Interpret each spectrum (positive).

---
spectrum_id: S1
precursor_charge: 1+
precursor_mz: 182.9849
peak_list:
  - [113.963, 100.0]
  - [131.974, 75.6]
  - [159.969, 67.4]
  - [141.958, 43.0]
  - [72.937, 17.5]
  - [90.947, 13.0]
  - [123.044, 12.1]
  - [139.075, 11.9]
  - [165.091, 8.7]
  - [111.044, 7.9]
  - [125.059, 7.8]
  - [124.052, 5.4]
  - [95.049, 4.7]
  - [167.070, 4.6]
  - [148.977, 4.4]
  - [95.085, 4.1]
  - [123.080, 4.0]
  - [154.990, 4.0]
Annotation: Reads as iron adduct ion (FeC5H7N2O2+). A better scan would help confirm this. Estimated probability 0.92. Eluted at 0.2 min.

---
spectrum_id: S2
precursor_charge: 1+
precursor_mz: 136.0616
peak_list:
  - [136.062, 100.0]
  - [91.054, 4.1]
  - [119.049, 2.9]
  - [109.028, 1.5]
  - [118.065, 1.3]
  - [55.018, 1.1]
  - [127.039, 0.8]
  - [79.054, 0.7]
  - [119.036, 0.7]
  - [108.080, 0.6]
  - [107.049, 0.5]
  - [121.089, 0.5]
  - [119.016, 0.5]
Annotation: The ion is C5H6N5+. Eluted at 0.3 min.

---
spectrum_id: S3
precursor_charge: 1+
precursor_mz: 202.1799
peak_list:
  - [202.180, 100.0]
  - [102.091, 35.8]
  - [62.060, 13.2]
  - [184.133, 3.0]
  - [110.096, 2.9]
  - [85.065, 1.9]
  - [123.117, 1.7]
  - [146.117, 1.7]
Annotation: [M+H]+ of C11H23NO2, probably 4-Hydroxy-1-(2-hydroxyethyl)-2,2,6,6-tetramethylpiperidine, CC1(C)CC(O)CC(C)(C)N1CCO. Class: Piperidines. Estimated probability 0.78. Eluted at 0.3 min.
Peak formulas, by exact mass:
202.180 precursor
146.117 C7H16NO2+ loss of C4H8
123.117 C9H15+ loss of C2H9NO2
110.096 C7H12N+ loss of C4H12O2
102.091 C5H12NO+
85.065 C5H9O+
62.060 C2H8NO+
Possible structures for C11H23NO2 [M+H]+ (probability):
4-Hydroxy-1-(2-hydroxyethyl)-2,2,6,6-tetramethylpiperidine, CC1(C)CC(O)CC(C)(C)N1CCO 78%
1-(2-hydroxyethyl)-2,2,5,6-tetramethylpiperidin-4-ol, CC1C(O)CC(C)(C)N(CCO)C1C 4%
1-(2-hydroxyethyl)-2,2,5,5-tetramethylpiperidin-4-ol, CC1(C)CN(CCO)C(C)(C)CC1O 4%
something else 14%

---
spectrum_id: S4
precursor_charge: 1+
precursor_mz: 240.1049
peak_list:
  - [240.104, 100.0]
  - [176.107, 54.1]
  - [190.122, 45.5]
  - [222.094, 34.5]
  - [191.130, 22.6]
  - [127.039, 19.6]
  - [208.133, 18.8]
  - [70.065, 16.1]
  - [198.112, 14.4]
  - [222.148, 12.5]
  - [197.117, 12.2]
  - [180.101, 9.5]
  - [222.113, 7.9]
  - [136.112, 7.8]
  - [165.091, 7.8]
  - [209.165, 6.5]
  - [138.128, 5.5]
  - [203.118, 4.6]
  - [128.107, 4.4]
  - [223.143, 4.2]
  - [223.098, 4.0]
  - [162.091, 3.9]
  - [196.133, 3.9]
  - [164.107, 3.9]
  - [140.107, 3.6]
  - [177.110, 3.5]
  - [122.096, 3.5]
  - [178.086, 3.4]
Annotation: Ion formula probably C12H18NO2S+. Estimated probability 0.52. Eluted at 0.3 min.
Peak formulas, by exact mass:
240.104 precursor
222.094 C12H16NOS+ loss of H2O
208.133 C12H18NO2+ loss of S
196.133 C11H18NO2+ loss of CS
191.130 C12H17NO+•
190.122 C12H16NO+ loss of H2OS
180.101 C10H14NO2+ loss of C2H4S
178.086 C10H12NO2+ loss of C2H6S
176.107 C11H14NO+ loss of CH4OS
165.091 C10H13O2+ loss of C2H5NS
164.107 C10H14NO+ loss of C2H4OS
162.091 C10H12NO+ loss of C2H6OS
140.107 C8H14NO+ loss of C4H4OS
138.128 C9H16N+
136.112 C9H14N+
128.107 C7H14NO+
122.096 C8H12N+
70.065 C4H8N+

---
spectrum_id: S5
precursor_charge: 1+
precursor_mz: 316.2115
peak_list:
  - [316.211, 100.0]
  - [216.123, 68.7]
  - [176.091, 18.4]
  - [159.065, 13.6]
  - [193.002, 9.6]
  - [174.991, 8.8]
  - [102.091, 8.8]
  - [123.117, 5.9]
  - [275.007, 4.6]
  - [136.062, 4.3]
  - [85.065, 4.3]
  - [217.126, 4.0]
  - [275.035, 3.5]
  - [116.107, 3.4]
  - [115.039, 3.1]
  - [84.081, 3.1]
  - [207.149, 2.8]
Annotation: Tentatively COC(=O)CCC(=O)OCCN1C(C)(C)CC(O)CC1(C)C (C16H29NO5, [M+H]+). Estimated probability 0.63. Eluted at 0.3 min.
Peak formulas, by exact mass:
316.211 precursor
216.123 C10H18NO4+
176.091 C7H14NO4+
159.065 C7H11O4+
123.117 C9H15+
116.107 C6H14NO+
115.039 C5H7O3+
102.091 C5H12NO+
85.065 C5H9O+
84.081 C5H10N+
Possible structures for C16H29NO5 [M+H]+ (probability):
COC(=O)CCC(=O)OCCN1C(C)(C)CC(O)CC1(C)C 63%
C=C(CC(=O)OC)OOCCN1C(C)(C)CC(O)CC1(C)C 6%
COC(=O)CCC(=O)OCCN1C(C)(C)CCC(O)C1(C)C 3%
something else 28%

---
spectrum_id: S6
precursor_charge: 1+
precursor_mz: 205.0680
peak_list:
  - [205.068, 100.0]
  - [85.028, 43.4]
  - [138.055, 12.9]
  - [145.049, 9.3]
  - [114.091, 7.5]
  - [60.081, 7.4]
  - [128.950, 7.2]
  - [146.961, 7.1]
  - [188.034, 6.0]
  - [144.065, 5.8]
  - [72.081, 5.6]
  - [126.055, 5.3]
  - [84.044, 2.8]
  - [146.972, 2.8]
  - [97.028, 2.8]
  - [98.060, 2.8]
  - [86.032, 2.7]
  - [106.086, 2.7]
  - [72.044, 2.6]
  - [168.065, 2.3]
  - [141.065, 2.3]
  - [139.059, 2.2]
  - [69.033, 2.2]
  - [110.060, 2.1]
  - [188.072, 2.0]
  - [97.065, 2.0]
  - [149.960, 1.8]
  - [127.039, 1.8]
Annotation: [M+Na]+ of C6H14O6; probably Mannitol, OCC(O)C(O)C(O)C(O)CO or a near isomer. Eluted at 0.3 min.

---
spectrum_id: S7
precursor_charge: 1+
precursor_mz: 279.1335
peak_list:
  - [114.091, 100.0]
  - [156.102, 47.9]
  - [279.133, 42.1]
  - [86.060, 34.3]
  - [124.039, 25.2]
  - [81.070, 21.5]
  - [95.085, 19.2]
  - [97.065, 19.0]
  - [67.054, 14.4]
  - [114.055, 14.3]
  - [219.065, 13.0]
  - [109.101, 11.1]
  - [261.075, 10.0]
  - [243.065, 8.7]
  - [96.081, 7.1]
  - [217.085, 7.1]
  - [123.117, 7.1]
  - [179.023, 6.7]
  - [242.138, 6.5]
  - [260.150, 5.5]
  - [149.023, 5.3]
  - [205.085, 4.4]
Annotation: By mass alone: 156.102 C8H14NO2+, 124.039 C6H6NO2+, 123.117 C9H15+, 114.091 C6H12NO+, 114.055 C5H8NO2+, 109.101 C8H13+, 97.065 C6H9O+, 96.081 C6H10N+, 95.085 C7H11+, 86.060 C4H8NO+, 81.070 C6H9+, 67.054 C5H7+. Candidate ion formulas, none certain: C14H19N2O4+ (score 0.49, explains 83%). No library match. Eluted at 0.3 min.

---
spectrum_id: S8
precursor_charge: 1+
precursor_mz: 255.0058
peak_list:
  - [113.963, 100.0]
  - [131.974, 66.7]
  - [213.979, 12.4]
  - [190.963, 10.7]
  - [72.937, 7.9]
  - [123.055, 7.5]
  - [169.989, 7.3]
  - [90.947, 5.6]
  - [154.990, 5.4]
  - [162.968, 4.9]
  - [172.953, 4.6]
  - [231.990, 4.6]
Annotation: Reads as inorganic or metal-containing ion. Estimated probability 0.80. Eluted at 0.3 min.

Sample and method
Organism: Alternaria
MS platform: Q Exactive
Preparation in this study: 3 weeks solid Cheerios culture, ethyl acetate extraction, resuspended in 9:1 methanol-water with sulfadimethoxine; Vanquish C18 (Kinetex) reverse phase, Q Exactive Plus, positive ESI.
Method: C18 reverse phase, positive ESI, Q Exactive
Material: fungal culture extract
Extract: ethyl acetate
Time: 3 weeks
Study: Chemical and Genetic Fungal Diversity
